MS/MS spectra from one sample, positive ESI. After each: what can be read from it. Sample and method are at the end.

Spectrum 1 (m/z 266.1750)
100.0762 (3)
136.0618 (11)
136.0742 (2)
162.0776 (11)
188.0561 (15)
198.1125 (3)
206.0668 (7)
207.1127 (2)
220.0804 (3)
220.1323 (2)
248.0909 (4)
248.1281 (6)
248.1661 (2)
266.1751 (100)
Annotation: Composition C15H24NO3+; not identified further. A better scan would help confirm this. Observed at 1.4 min.

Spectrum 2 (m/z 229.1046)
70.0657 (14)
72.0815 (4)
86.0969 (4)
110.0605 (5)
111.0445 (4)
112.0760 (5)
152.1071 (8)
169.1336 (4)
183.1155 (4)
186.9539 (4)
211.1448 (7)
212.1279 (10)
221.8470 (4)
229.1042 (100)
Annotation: Low-mass fragments fit 152.1071 C9H14NO+, 112.0760 C6H10NO+, 110.0605 C6H8NO+, 86.0969 C5H12N+, 70.0657 C4H8N+. Often a marker: 86.0969 (leucine or isoleucine immonium), 70.0657 (proline immonium); isomers are possible. Observed at 1.9 min.

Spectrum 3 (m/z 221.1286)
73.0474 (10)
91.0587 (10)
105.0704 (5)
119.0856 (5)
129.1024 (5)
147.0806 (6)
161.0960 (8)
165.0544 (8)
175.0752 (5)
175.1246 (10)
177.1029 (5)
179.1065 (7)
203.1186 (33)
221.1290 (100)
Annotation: Ion formula probably C12H17N2O2+. Observed at 1.6 min.
Peaks:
  105.0704 C8H9+
  119.0856 C9H11+
  129.1024 C6H13N2O+ loss of C6H4O
  147.0806 C10H11O+ loss of C2H6N2O
  161.0960 C11H13O+ loss of CH4N2O
  175.0752 C11H11O2+ loss of CH6N2
  177.1029 C10H13N2O+ loss of C2H4O
  179.1065 C11H15O2+ loss of CH2N2
  203.1186 C12H15N2O+ loss of H2O
  221.1290 C12H17N2O2+ (precursor)

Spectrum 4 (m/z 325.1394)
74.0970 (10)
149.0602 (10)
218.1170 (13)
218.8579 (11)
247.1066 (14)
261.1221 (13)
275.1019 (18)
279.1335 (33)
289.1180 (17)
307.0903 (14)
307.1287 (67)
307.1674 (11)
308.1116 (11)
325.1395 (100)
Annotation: Composition C15H21N2O6+; not identified further. A better scan would help confirm this. Observed at 1.7 min.
Peaks:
  74.0970 C4H12N+
  149.0602 C9H9O2+
  307.1287 C15H19N2O5+ loss of H2O
  325.1395 C15H21N2O6+ (precursor)

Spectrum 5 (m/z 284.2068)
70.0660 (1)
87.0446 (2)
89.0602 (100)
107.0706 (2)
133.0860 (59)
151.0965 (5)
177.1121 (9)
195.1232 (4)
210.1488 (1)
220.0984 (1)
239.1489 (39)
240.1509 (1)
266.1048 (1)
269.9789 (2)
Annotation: [M+NH4]+ of C12H26O6; best candidate, uncertain: 3,6,9,12,15-Pentaoxaheptadecan-1-ol, CCOCCOCCOCCOCCOCCO. Observed at 1.8 min.
Peaks:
  89.0602 C4H9O2+
  133.0860 C6H13O3+
  151.0965 C6H15O4+
  195.1232 C8H19O5+ loss of C4H11NO
  239.1489 C10H23O6+ loss of C2H7N
Possible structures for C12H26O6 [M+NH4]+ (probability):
  3,6,9,12,15-Pentaoxaheptadecan-1-ol, CCOCCOCCOCCOCCOCCO, p=55%
  other, p=45%

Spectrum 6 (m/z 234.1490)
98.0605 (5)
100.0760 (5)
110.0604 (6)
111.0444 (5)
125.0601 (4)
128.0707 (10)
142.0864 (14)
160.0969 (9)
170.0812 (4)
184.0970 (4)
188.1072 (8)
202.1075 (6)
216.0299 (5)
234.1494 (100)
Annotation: Ion formula probably C14H20NO2+. Observed at 1.4 min.
Peaks:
  98.0605 C5H8NO+
  100.0760 C5H10NO+
  110.0604 C6H8NO+
  111.0444 C6H7O2+
  125.0601 C7H9O2+
  128.0707 C6H10NO2+
  142.0864 C7H12NO2+ loss of C7H8
  188.1072 C12H14NO+ loss of C2H6O
  234.1494 C14H20NO2+ (precursor)

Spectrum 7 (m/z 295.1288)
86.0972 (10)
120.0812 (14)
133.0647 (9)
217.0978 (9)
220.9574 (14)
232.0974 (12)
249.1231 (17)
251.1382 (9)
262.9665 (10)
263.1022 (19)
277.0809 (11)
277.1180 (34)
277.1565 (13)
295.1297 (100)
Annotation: Ion C14H19N2O5+, likely [M+H]+ of C14H18N2O5; structure open. Observed at 1.6 min.
Peaks:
  86.0972 C5H12N+
  120.0812 C8H10N+
  133.0647 C9H9O+
  217.0978 C12H13N2O2+ loss of C2H6O3
  232.0974 C13H14NO3+ loss of CH5NO2
  249.1231 C13H17N2O3+ loss of CH2O2
  277.1180 C14H17N2O4+ loss of H2O
  295.1297 C14H19N2O5+ (precursor)

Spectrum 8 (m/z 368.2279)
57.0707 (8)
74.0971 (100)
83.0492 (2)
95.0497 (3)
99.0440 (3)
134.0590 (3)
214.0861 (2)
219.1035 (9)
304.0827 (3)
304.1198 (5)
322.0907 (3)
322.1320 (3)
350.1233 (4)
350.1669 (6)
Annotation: Low-mass fragments fit 74.0971 C4H12N+. Formula candidates: C16H34NO8+ (score 0.45, explains 43%). Observed at 1.9 min.

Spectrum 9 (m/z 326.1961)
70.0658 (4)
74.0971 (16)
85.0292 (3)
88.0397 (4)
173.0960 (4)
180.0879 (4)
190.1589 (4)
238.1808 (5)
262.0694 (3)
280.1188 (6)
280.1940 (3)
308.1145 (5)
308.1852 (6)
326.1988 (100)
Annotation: Ion formula probably C17H28NO5+. Observed at 1.5 min.
Peaks:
  70.0658 C4H8N+
  74.0971 C4H12N+
  85.0292 C4H5O2+
  88.0397 C3H6NO2+
  173.0960 C12H13O+
  180.0879 C6H14NO5+
  190.1589 C13H20N+
  238.1808 C14H24NO2+ loss of C3H4O3
  326.1988 C17H28NO5+ (precursor)
Possible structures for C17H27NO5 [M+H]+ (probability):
  CC(O)c1ccc2c(c1)OCCOCCN(C)CCOCCO2, p=17%
  CC(O)c1cccc2c1OCCOCCN(C)CCOCCO2, p=8%
  Awajanomycin, CCCCCCCC(O)C=CC1C2OC(=O)C1(O)C(=O)NC2C, p=4%
  other, p=71%

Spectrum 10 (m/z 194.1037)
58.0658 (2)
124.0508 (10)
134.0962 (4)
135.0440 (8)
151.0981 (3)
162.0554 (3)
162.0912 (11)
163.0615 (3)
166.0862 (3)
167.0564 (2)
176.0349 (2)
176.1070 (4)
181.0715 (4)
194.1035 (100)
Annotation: Ion C8H12N5O+, likely [M+H]+ of C8H11N5O; structure open. Observed at 1.7 min.

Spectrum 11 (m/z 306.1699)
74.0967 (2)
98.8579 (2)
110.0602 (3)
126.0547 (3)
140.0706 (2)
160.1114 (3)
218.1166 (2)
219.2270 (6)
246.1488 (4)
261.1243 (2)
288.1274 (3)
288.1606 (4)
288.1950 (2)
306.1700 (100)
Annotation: Ion formula probably C17H24NO4+. Observed at 1.5 min.

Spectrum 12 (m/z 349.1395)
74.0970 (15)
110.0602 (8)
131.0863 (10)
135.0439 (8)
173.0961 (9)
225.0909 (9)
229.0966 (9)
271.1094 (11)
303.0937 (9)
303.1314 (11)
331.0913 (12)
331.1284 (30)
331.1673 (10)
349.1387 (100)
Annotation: Ion formula probably C17H21N2O6+. Observed at 1.8 min.
Peaks:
  74.0970 C4H12N+
  110.0602 C6H8NO+
  131.0863 C10H11+
  135.0439 C8H7O2+
  173.0961 C12H13O+
  225.0909 C15H13O2+
  349.1387 C17H21N2O6+ (precursor)

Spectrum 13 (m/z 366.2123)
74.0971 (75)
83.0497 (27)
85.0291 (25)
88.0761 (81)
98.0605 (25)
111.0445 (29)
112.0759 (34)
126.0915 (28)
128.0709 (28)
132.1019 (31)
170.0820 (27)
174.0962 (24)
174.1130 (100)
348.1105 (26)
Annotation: Ion C16H32NO8+, likely [M+H]+ of C16H31NO8; structure open. A better scan would help confirm this. Observed at 1.6 min.
Peaks:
  74.0971 C4H12N+
  83.0497 C5H7O+
  85.0291 C4H5O2+
  88.0761 C4H10NO+
  98.0605 C5H8NO+
  111.0445 C6H7O2+
  112.0759 C6H10NO+
  126.0915 C7H12NO+
  128.0709 C6H10NO2+
  132.1019 C6H14NO2+
  170.0820 C8H12NO3+
  174.1130 C8H16NO3+
Possible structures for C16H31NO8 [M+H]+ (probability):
  COC1C(C)OC(OC2C(C)OC(O)C(O)C2N(C)C)C(OC)C1O, p=28%
  other, p=72%

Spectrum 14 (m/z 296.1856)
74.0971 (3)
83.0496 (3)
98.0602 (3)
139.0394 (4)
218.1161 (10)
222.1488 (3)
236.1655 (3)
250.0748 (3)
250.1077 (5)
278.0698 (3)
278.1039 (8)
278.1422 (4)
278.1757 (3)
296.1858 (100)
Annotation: Ion C16H26NO4+, likely [M+H]+ of C16H25NO4; structure open. Observed at 1.7 min.
Peaks:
  74.0971 C4H12N+
  83.0496 C5H7O+
  98.0602 C5H8NO+
  139.0394 C7H7O3+
  222.1488 C13H20NO2+ loss of C3H6O2
  236.1655 C14H22NO2+ loss of C2H4O2
  278.1757 C16H24NO3+ loss of H2O
  296.1858 C16H26NO4+ (precursor)

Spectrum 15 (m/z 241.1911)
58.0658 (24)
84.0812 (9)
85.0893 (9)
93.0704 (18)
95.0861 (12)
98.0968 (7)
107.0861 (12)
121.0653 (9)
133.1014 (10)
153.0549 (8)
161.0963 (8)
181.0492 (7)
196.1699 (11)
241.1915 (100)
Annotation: Ion formula probably C13H25N2O2+. Another ion of the same compound would help confirm this. Observed at 1.8 min.
Peaks:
  58.0658 C3H8N+
  84.0812 C5H10N+
  93.0704 C7H9+
  95.0861 C7H11+
  98.0968 C6H12N+
  107.0861 C8H11+
  121.0653 C8H9O+
  133.1014 C10H13+
  196.1699 C12H22NO+ loss of CH3NO
  241.1915 C13H25N2O2+ (precursor)

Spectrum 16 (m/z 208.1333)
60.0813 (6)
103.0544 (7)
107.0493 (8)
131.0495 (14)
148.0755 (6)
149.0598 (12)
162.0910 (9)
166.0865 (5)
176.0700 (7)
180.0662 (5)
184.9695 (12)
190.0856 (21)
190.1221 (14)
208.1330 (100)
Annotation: Composition C12H18NO2+; not identified further. Observed at 1.5 min.
Peaks:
  60.0813 C3H10N+
  103.0544 C8H7+
  107.0493 C7H7O+
  131.0495 C9H7O+ loss of C3H11NO
  148.0755 C9H10NO+ loss of C3H8O
  149.0598 C9H9O2+ loss of C3H9N
  162.0910 C10H12NO+ loss of C2H6O
  166.0865 C9H12NO2+ loss of C3H6
  208.1330 C12H18NO2+ (precursor)

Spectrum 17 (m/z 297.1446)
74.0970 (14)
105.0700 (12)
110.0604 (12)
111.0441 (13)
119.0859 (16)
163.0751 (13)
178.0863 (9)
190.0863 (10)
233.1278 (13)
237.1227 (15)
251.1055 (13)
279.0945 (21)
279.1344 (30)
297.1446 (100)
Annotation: Ion formula probably C14H21N2O5+. Observed at 1.6 min.
Peaks:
  74.0970 C4H12N+
  105.0700 C8H9+
  110.0604 C6H8NO+
  111.0441 C6H7O2+
  119.0859 C9H11+
  163.0751 C10H11O2+
  178.0863 C10H12NO2+
  190.0863 C11H12NO2+
  279.1344 C14H19N2O4+ loss of H2O
  297.1446 C14H21N2O5+ (precursor)

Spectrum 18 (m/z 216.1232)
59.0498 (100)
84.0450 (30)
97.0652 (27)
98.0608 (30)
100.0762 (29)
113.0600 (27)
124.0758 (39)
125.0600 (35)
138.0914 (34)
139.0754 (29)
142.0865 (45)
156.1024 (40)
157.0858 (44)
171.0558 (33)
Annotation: Ion C10H18NO4+, likely [M+H]+ of C10H17NO4; structure open. Observed at 1.9 min.
Peaks:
  59.0498 C3H7O+
  84.0450 C4H6NO+
  97.0652 C6H9O+
  98.0608 C5H8NO+
  100.0762 C5H10NO+
  113.0600 C6H9O2+
  124.0758 C7H10NO+ loss of C3H8O3
  125.0600 C7H9O2+ loss of C3H9NO2
  138.0914 C8H12NO+ loss of C2H6O3
  139.0754 C8H11O2+ loss of C2H7NO2
  142.0865 C7H12NO2+ loss of C3H6O2
  156.1024 C8H14NO2+ loss of C2H4O2
  157.0858 C8H13O3+ loss of C2H5NO

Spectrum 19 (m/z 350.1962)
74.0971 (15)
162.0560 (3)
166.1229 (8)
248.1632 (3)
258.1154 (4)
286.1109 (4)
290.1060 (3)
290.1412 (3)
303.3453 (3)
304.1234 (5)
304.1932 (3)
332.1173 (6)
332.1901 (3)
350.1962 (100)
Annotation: Ion formula probably C19H28NO5+. Observed at 1.9 min.

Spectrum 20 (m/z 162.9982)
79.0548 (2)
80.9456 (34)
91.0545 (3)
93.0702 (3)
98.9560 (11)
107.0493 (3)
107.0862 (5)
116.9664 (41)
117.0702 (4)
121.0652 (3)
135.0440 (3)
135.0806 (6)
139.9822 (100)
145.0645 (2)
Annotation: Reads as inorganic or metal-containing ion. Observed at 1.8 min.

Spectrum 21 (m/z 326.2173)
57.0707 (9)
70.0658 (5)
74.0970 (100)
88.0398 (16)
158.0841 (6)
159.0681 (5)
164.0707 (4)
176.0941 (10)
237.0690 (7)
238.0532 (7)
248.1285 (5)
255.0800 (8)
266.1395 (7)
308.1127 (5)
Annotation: Low-mass fragments fit 88.0398 C3H6NO2+, 74.0970 C4H12N+, 70.0658 C4H8N+. Formula candidates: C14H32NO7+ (score 0.39, explains 40%). Observed at 1.8 min.

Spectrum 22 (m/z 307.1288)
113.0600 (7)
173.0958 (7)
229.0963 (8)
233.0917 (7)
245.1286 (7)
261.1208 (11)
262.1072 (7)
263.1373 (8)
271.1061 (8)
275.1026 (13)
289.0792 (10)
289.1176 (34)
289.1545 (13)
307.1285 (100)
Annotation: Composition C15H19N2O5+; not identified further. Observed at 1.9 min.

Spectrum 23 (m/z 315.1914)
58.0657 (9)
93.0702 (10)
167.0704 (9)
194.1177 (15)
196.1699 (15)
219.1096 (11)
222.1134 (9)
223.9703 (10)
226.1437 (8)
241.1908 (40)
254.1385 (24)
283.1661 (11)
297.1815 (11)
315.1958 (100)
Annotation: Mass differences fit H2O to 297.1815, CH4O to 283.1661, C2H2O3 to 241.1908. Low-mass fragments fit 93.0702 C7H9+, 58.0657 C3H8N+. Observed at 1.9 min.

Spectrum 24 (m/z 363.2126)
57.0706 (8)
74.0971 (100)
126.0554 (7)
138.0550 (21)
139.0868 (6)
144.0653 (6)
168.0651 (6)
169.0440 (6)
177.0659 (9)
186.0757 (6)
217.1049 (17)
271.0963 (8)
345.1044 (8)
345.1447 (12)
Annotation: Low-mass fragments fit 139.0868 C7H11N2O+, 138.0550 C7H8NO2+, 126.0554 C6H8NO2+, 74.0971 C4H12N+. Formula candidates: C16H31N2O7+ (score 0.20, explains 48%). Observed at 1.9 min.

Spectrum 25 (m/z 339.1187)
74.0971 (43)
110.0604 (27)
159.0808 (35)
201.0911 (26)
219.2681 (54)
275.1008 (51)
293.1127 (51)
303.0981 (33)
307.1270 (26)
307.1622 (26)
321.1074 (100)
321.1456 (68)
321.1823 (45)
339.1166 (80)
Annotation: Ion formula probably C15H19N2O7+. Observed at 1.6 min.

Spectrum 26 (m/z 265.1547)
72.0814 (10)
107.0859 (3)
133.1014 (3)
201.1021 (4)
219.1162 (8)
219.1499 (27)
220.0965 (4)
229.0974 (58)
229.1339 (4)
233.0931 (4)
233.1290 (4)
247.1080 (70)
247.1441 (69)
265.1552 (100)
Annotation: Composition C14H21N2O3+; not identified further. A better scan would help confirm this. Observed at 1.9 min.

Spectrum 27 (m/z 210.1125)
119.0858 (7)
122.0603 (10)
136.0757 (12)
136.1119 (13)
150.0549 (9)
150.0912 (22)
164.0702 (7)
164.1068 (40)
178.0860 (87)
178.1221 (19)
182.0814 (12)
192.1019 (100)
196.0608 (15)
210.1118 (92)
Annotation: Ion C11H16NO3+, likely [M+H]+ of C11H15NO3; structure open. Observed at 1.8 min.
Peaks:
  119.0858 C9H11+ loss of C2H5NO3
  122.0603 C7H8NO+ loss of C4H8O2
  136.0757 C8H10NO+ loss of C3H6O2
  136.1119 C9H14N+ loss of C2H2O3
  150.0549 C8H8NO2+ loss of C3H8O
  150.0912 C9H12NO+ loss of C2H4O2
  164.0702 C9H10NO2+ loss of C2H6O
  164.1068 C10H14NO+ loss of CH2O2
  178.0860 C10H12NO2+ loss of CH4O
  182.0814 C9H12NO3+ loss of C2H4
  192.1019 C11H14NO2+ loss of H2O
  210.1118 C11H16NO3+ (precursor)

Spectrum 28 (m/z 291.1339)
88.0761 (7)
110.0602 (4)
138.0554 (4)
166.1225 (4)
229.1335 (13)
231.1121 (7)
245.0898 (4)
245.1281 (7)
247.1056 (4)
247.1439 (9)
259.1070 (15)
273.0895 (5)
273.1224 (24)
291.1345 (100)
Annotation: Composition C15H19N2O4+; not identified further. Observed at 1.7 min.
Peaks:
  88.0761 C4H10NO+
  110.0602 C6H8NO+
  138.0554 C7H8NO2+
  166.1225 C10H16NO+
  229.1335 C14H17N2O+ loss of CH2O3
  247.1439 C14H19N2O2+ loss of CO2
  291.1345 C15H19N2O4+ (precursor)

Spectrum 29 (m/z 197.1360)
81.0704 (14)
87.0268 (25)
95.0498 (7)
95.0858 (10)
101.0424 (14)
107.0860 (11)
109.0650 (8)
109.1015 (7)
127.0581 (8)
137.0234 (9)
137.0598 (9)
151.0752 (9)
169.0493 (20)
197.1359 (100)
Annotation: Low-mass fragments fit 109.1015 C8H13+, 107.0860 C8H11+, 95.0858 C7H11+, 81.0704 C6H9+. Observed at 1.9 min.

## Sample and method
Source given for the study: environmental samples
MS platform: Q Exactive HF
Preparation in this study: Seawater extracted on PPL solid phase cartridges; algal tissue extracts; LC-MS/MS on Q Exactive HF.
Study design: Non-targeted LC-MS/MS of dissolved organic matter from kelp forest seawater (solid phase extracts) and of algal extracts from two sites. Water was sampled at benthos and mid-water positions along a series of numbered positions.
Water position: Mid_water
Extract: PPL solid phase extraction
Setting: kelp forest site 1
Material: seawater dissolved organic matter
Title: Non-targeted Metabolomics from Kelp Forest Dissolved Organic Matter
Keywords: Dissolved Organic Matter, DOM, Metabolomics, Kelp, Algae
